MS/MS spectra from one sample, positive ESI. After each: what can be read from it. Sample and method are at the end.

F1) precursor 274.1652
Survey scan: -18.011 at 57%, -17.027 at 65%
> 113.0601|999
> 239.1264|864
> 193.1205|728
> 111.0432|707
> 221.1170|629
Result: Composition C13H24NO5+; not identified further. A better scan would help confirm this. (p = 0.97). It comes off at 586 s. CE 30.
Assigned peaks: 239.1264 = C13H19O4+ (loss of H2O + NH3) | 221.1170 = C13H17O3+ (loss of 2 H2O + NH3) | 113.0601 = C6H9O2+ | 111.0432 = C6H7O2+

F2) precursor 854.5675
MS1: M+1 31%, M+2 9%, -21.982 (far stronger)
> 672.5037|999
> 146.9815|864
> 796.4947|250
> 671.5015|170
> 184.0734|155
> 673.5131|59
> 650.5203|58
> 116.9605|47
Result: C48H82NNaO8P+; most likely C48H82NO8P as [M+Na]+. No structure assigned. Class: Glycerophospholipids. (p = 0.85). It comes off at 587 s. CE 30.
Assigned peaks: 673.5131 = C36H75NaO7P+ | 146.9815 = C2H5NaO4P+

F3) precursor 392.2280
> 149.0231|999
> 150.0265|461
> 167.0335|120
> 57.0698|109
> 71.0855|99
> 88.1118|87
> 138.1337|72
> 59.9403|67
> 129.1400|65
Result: Ion formula probably C18H34NO8+. This ion alone may not settle the call. (p = 0.67) The spectrum may be mixed. It comes off at 589 s. CE 30.
Assigned peaks: 167.0335 = C8H7O4+ | 149.0231 = C8H5O3+ | 88.1118 = C5H14N+ | 71.0855 = C5H11+ | 57.0698 = C4H9+

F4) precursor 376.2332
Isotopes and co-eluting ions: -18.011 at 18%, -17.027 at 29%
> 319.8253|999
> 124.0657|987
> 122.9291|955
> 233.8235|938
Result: Ion formula probably C18H34NO7+. A better scan would help confirm this. Some main peaks are unassigned, so the spectrum may be mixed. It comes off at 586 s. CE 30.

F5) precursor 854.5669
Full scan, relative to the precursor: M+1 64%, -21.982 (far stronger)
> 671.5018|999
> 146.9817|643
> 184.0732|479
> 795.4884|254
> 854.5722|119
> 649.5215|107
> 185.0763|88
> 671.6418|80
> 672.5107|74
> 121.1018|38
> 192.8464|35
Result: C48H82NNaO8P+; most likely C48H82NO8P as [M+Na]+. No structure assigned. Class: Glycerophospholipids. (p = 0.86). It comes off at 586 s. CE 30.
Assigned peaks: 854.5722 = C48H82NNaO8P+ (precursor) | 649.5215 = C46H67NO+• | 146.9817 = C2H5NaO4P+

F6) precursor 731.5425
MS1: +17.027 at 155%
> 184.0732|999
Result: Likely the lipid PC 32:2 (C40H76NO8P, [M+H]+). The selected precursor is its M+1 isotope peak. (p = 0.75). It comes off at 587 s. CE 30.

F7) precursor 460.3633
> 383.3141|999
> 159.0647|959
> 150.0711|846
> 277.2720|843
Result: Ion formula probably C25H50NO6+. The spectrum may be mixed. It comes off at 584 s. CE 30.
Assigned peaks: 383.3141 = C23H43O4+ (loss of C2H7NO2) | 159.0647 = C7H11O4+

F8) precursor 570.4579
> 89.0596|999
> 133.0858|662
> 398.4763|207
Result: C29H64NO9+; most likely C29H60O9 as [M+NH4]+. No structure assigned. Class: Organooxygen compounds. A better scan would help confirm this. (p = 0.91) The spectrum may be mixed. It comes off at 589 s. CE 30.
Assigned peaks: 133.0858 = C6H13O3+ | 89.0596 = C4H9O2+
Structure candidates for C29H60O9 [M+NH4]+, most likely first: CCCCCCCCCCCCCOCCOCCOCCOCCOCCOCCOCCOCCO (0.19) | CCCCCCCCCCCCOCC(C)OCCOCCOCCOCCOCCOCCOCCO (0.03) | CC(C)CCCCCCCCCCOCCOCCOCCOCCOCCOCCOCCOCCO (0.03) | other (0.75)

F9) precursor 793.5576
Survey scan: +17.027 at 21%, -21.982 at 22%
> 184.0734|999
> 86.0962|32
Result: Tentatively PE-NMe2(18:2(9Z,12Z)/20:4(8Z,11Z,14Z,17Z)), CCC=CCC=CCC=CCC=CCCCCCCC(=O)OC(COC(=O)CCCCCCCC=CCC=CCCCCC)COP(=O)(O)OCCN(C)C or a related isomer (C45H78NO8P, [M+H]+). Class: Glycerophospholipids. The selected precursor is its M+1 isotope peak. (p = 0.52). It comes off at 587 s. CE 30.

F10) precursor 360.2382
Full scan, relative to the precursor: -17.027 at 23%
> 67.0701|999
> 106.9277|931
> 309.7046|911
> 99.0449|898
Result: Ion formula probably C18H34NO6+. This ion alone may not settle the call. Some main peaks are unassigned, so the spectrum may be mixed. It comes off at 589 s. CE 30.

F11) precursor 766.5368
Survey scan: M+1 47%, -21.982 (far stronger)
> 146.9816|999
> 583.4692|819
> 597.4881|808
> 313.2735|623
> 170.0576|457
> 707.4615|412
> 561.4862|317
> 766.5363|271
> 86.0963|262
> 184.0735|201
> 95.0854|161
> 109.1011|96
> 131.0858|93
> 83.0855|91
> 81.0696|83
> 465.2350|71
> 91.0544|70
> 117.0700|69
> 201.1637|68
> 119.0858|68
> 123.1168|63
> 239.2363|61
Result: Ion formula probably C41H78NNaO8P+. It comes off at 588 s. CE 30.
Assigned peaks: 766.5363 = C41H78NNaO8P+ (precursor) | 707.4615 = C38H69NaO8P+ (loss of C3H9N) | 597.4881 = C39H65O4+ | 561.4862 = C36H65O4+ | 313.2735 = C19H37O3+ | 239.2363 = C16H31O+ | 201.1637 = C15H21+ | 146.9816 = C2H5NaO4P+ | 131.0858 = C10H11+ | 123.1168 = C9H15+ | 119.0858 = C9H11+ | 117.0700 = C9H9+ | 109.1011 = C8H13+ | 95.0854 = C7H11+ | 91.0544 = C7H7+ | 86.0963 = C5H12N+ | 83.0855 = C6H11+ | 81.0696 = C6H9+

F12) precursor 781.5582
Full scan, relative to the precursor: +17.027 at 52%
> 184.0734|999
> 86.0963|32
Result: [M+H]+ of PC 36:5, C44H78NO8P. The selected precursor is its M+1 isotope peak. (p = 0.90). It comes off at 587 s. CE 30.

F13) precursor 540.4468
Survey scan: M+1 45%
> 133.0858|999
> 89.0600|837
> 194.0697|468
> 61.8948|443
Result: C28H62NO8+; most likely C28H58O8 as [M+NH4]+. No structure assigned. (p = 0.71). It comes off at 586 s. CE 30.
Structure candidates for C28H58O8 [M+NH4]+, most likely first: CCCCCCCCCCCCCCOCCOCCOCCOCCOCCOCCOCCO (0.29) | CCCCCCCCOCCOCCOCCOCCOCCOCCOCCOCCCCCC (0.04) | CCCCCCCCOCC(O)COCCOCCOCCOCC(O)COCCCCCCCC (0.04) | CCCCCCCOCCOCCOCCOCCOCCOCCOCCOCCCCCCC (0.04) | other (0.59)

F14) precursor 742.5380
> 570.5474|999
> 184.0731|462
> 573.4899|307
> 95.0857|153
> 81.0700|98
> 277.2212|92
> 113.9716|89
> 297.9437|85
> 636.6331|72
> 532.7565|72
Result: Ion formula probably C41H77NO8P+. The spectrum may be mixed. It comes off at 585 s. CE 30.

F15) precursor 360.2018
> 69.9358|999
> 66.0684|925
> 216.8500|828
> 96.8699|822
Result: Ion formula probably C17H30NO7+. This ion alone may not settle the call. Some main peaks are unassigned, so the spectrum may be mixed. The spectrum may be mixed. It comes off at 586 s. CE 30.

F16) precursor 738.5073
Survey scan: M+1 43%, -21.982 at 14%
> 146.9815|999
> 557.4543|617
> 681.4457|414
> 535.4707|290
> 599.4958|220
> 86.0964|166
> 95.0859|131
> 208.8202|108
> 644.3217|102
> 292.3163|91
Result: Composition C41H73NO8P+; not identified further. A better scan would help confirm this. It comes off at 586 s. CE 30.

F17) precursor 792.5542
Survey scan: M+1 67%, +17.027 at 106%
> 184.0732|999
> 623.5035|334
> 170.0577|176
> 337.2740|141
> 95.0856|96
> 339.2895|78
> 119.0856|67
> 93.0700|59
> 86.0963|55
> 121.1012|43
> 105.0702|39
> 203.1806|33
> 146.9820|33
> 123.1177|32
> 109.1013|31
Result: C45H79NO8P+; most likely C45H78NO8P as [M+H]+. No structure assigned. Class: Glycerophospholipids. (p = 0.98). It comes off at 584 s. CE 30.
Assigned peaks: 623.5035 = C41H67O4+ | 339.2895 = C21H39O3+ | 337.2740 = C21H37O3+ | 184.0732 = C5H15NO4P+ | 170.0577 = C4H13NO4P+ | 121.1012 = C9H13+ | 119.0856 = C9H11+ | 95.0856 = C7H11+ | 93.0700 = C7H9+ | 86.0963 = C5H12N+
Structure candidates for C45H78NO8P [M+H]+, most likely first: PE-NMe2(18:2(9Z,12Z)/20:4(5Z,8Z,11Z,14Z)), CCCCCC=CCC=CCC=CCC=CCCCC(=O)OC(COC(=O)CCCCCCCC=CCC=CCCCCC)COP(=O)(O)OCCN(C)C (0.25) | PE-NMe2(20:4(5Z,8Z,11Z,14Z)/18:2(9Z,12Z)), CCCCCC=CCC=CCC=CCC=CCCCC(=O)OCC(COP(=O)(O)OCCN(C)C)OC(=O)CCCCCCCC=CCC=CCCCCC (0.23) | other (0.52)

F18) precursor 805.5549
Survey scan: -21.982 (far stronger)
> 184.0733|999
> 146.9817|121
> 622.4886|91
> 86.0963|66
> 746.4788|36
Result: Composition C44H80NNaO8P+; not identified further. Class: Glycerophospholipids. The selected precursor is its M+1 isotope peak. (p = 0.97). It comes off at 588 s. CE 30.

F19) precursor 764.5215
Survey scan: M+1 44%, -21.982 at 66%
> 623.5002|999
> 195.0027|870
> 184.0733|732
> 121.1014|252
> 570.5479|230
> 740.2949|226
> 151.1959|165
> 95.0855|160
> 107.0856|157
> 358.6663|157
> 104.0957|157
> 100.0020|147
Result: Composition C43H75NO8P+; not identified further. A better scan would help confirm this. It comes off at 584 s. CE 30.

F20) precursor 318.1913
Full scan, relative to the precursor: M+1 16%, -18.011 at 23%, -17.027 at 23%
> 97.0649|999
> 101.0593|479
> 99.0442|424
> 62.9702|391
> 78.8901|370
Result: Ion formula probably C15H28NO6+. A better scan would help confirm this. (p = 0.89). It comes off at 587 s. CE 30.
Assigned peaks: 101.0593 = C5H9O2+ | 99.0442 = C5H7O2+ | 97.0649 = C6H9O+
Structure candidates for C15H24O6 [M+NH4]+, most likely first: CC=COC1C(C2COC(C)(C)O2)OC2OC(C)(C)OC21 (0.07) | C=CC(=O)OCCOCC(C)(C)COCCOC(=O)C=C (0.05) | C=CCOC1C(C2COC(C)(C)O2)OC2OC(C)(C)OC21 (0.03) | other (0.85)

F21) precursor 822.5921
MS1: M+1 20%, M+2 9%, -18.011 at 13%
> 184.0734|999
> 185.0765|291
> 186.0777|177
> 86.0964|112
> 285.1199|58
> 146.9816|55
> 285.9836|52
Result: Ion formula probably C47H83NO8P+. It comes off at 588 s. CE 30.

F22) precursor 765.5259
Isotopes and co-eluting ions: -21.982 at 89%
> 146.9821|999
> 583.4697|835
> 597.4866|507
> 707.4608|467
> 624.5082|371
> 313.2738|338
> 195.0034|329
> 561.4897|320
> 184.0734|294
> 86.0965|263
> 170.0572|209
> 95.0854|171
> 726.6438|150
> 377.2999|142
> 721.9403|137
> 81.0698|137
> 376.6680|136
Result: Ion formula probably C43H75NO8P+. Class: Glycerophospholipids. The selected precursor is its M+1 isotope peak. (p = 0.87). It comes off at 587 s. CE 30.

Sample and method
Source: Caenorhabditis elegans
Mass spectrometer: Thermo Orbitrap ID-X Tribrid
Study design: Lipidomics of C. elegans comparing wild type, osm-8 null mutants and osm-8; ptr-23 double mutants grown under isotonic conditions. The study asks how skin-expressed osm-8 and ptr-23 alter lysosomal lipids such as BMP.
Sample metadata: material: whole worms (day 1 adults); time: day 1 adult; genotype: wild type; method: positive mode lipidomics, C18; medium: NGM plates with OP50, 51 mM NaCl
Dataset: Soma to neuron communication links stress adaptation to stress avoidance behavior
